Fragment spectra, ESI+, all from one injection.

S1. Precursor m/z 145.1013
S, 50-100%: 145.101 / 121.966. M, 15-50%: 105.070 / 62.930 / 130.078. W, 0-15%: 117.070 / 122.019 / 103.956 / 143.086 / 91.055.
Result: The ion is C11H13+. Observed at 7.9 min.

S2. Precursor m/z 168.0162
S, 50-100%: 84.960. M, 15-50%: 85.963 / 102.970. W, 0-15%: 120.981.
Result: Reads as inorganic or metal-containing ion. Confidence 0.80. Observed at 2.1 min.

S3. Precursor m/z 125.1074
S, 50-100%: 125.107 [C7H13N2+ (precursor)] / 84.045 / 83.061 [C4H7N2+ loss of C3H6] / 84.056. M, 15-50%: 82.066 [C5H8N+ loss of C2H5N] / 108.081 [C7H10N+ loss of NH3] / 84.081 [C5H10N+ loss of C2H3N] / 84.064 / 97.076 [C5H9N2+ loss of C2H4] / 56.050 [C3H6N+ loss of C4H7N].
Result: The ion is C7H13N2+. Confidence 0.98. Observed at 9.7 min.

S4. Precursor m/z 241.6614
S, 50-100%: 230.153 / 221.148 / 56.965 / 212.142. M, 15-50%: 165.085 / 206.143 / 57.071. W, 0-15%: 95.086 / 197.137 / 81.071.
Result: No confident formula. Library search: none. Observed at 5.7 min.

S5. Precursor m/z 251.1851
S, 50-100%: 59.050 [C3H7O+ loss of C9H20O4]. W, 0-15%: 117.091 [C6H13O2+ loss of C6H14O3] / 90.922.
Result: Ion C12H27O5+, likely [M+H]+ of C12H26O5; structure open. Confidence 0.72. Observed at 11.5 min.
Candidates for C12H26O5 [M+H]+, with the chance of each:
- 0.38 Tetrapropylene glycol, CC(O)COC(C)COC(C)COC(C)CO
- 0.08 CC(O)COC(C)COCC(C)OCC(C)O
- 0.54 something else

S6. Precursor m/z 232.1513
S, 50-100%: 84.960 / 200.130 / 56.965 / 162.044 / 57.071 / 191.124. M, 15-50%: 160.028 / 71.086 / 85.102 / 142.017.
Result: No confident formula. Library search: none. Observed at 5.9 min.

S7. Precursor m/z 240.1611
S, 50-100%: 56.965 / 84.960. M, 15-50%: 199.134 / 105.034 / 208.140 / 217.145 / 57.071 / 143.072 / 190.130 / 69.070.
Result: Fragments with one fitting formula: 69.070 C5H9+. No confident formula. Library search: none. Observed at 6.1 min.

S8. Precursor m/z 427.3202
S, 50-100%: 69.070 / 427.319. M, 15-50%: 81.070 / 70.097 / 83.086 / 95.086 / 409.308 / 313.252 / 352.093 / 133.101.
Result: Fragments with one fitting formula: 133.101 C10H13+, 95.086 C7H11+, 83.086 C6H11+, 81.070 C6H9+, 69.070 C5H9+. No confident formula. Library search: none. Observed at 7.9 min.

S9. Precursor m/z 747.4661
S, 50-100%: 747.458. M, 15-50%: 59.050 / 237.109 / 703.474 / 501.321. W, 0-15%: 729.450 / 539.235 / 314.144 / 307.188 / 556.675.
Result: Fragments with one fitting formula: 59.050 C3H7O+. No confident formula. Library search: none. Observed at 9.3 min.

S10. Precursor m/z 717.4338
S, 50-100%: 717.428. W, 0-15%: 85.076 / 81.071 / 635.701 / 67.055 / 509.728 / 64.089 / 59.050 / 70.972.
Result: Fragments with one fitting formula: 85.076 C4H9N2+, 81.071 C6H9+, 67.055 C5H7+. No confident formula. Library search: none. Observed at 10.0 min.

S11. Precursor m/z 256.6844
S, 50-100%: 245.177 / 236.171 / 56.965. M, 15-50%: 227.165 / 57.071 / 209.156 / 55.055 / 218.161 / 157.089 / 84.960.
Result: No confident formula. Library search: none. Observed at 6.1 min.

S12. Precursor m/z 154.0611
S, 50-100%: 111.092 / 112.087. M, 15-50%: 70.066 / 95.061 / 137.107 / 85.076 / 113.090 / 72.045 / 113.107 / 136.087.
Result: Ion formula probably C6H8N3O2+. Some main peaks are unassigned, so the spectrum may be mixed. Observed at 10.0 min.

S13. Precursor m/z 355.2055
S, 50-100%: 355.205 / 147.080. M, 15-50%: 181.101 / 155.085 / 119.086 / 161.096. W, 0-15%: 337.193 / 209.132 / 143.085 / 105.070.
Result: Tentative formulas, best first: C26H27O+ (75% of fragment height); C18H31N2O3S+ (91% of fragment height). Assuming C26H27O+: assigned ions: 209.132 C16H17+, 181.101 C14H13+, 161.096 C11H13O+, 155.085 C12H11+, 147.080 C10H11O+, 143.085 C11H11+, 119.086 C9H11+, 105.070 C8H9+. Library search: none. Observed at 8.1 min.

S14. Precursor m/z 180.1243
S, 50-100%: 180.125 [C8H14N5+ (precursor)] / 139.097 / 138.102 [C7H12N3+ loss of CH2N2]. M, 15-50%: 97.076 [C5H9N2+ loss of C3H5N3] / 137.082 [C6H9N4+ loss of C2H5N] / 138.086 / 112.087 [C5H10N3+ loss of C3H4N2] / 122.071 [C6H8N3+ loss of C2H6N2] / 95.061 [C5H7N2+ loss of C3H7N3]. W, 0-15%: 110.072 [C5H8N3+ loss of C3H6N2].
Result: The ion is C8H14N5+. Confidence 0.99. Observed at 9.5 min.

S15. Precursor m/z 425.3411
S, 50-100%: 83.086 [C6H11+] / 95.086 [C7H11+] / 69.071 [C5H9+]. M, 15-50%: 55.055 [C4H7+] / 425.341 [C29H45O2+ (precursor)] / 81.070 [C6H9+] / 107.085 [C8H11+] / 135.117 [C10H15+] / 109.101 [C8H13+]. W, 0-15%: 57.071 [C4H9+].
Result: [M+H]+ of C29H44O2, probably stigmasta-4,22-diene-3,6-dione, CCC(C=CC(C)C1CCC2C3CC(=O)C4=CC(=O)CCC4(C)C3CCC12C)C(C)C. Likely class: Steroids and steroid derivatives. Confidence 0.74. Observed at 9.6 min.
Candidates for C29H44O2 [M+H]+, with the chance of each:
- 0.74 stigmasta-4,22-diene-3,6-dione, CCC(C=CC(C)C1CCC2C3CC(=O)C4=CC(=O)CCC4(C)C3CCC12C)C(C)C
- 0.26 something else

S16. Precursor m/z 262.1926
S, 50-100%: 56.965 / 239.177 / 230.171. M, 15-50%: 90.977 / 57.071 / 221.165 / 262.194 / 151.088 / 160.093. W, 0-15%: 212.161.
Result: Fragments with one fitting formula: 57.071 C4H9+. No confident formula. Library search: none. Observed at 7.4 min.

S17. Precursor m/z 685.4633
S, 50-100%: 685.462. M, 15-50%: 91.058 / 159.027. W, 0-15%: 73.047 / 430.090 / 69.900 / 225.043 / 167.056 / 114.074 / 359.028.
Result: No confident formula. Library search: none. Observed at 9.8 min.

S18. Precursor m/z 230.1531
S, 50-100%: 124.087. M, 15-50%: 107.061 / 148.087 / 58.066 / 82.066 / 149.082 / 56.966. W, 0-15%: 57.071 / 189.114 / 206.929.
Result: Fragments with one fitting formula: 82.066 C5H8N+, 58.066 C3H8N+. No confident formula. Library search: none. Observed at 5.8 min.

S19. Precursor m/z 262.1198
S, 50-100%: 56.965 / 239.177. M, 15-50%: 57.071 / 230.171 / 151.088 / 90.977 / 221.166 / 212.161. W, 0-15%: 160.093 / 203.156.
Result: Fragments with one fitting formula: 57.071 C4H9+. No confident formula. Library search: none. Observed at 7.4 min.

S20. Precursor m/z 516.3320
S, 50-100%: 133.101 [C10H13+]. M, 15-50%: 91.054 [C7H7+] / 149.096 [C10H13O+]. W, 0-15%: 189.112 [C9H17O4+] / 85.029 [C4H5O2+] / 127.075 [C7H11O2+] / 57.071 [C4H9+] / 85.065 [C5H9O+] / 153.091 [C9H13O2+] / 171.101.
Result: Ion C30H46NO6+, likely [M+NH4]+ of C30H42O6; structure open. Confidence 0.74. Observed at 7.6 min.

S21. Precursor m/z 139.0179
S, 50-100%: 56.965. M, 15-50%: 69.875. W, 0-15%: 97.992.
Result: Reads as calcium adduct ion (CaC4H7N2O+). This scan alone may not settle the call. Confidence 0.77. Observed at 5.9 min.

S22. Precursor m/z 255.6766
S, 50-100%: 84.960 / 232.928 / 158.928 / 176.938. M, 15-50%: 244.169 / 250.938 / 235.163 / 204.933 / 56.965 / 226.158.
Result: No confident formula. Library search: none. Observed at 6.2 min.

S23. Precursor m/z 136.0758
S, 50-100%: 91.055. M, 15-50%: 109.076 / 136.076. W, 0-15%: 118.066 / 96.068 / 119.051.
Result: Precursor loses H2O to 118.066, CH3NO to 91.055. Fragments with one fitting formula: 118.066 C8H8N+, 91.055 C7H7+. Commonly read as 91.055 (benzyl or tropylium), though other structures fit. No confident formula. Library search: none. Observed at 7.3 min.

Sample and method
Mass spectrometer: Q Exactive Plus
Setting: city: Limerick
Method: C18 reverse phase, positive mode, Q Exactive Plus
State: PA
Extract: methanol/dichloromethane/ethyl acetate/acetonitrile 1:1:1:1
Material: backyard soil
Title: Universtiy of Oklahoma USA soils 2019
Repository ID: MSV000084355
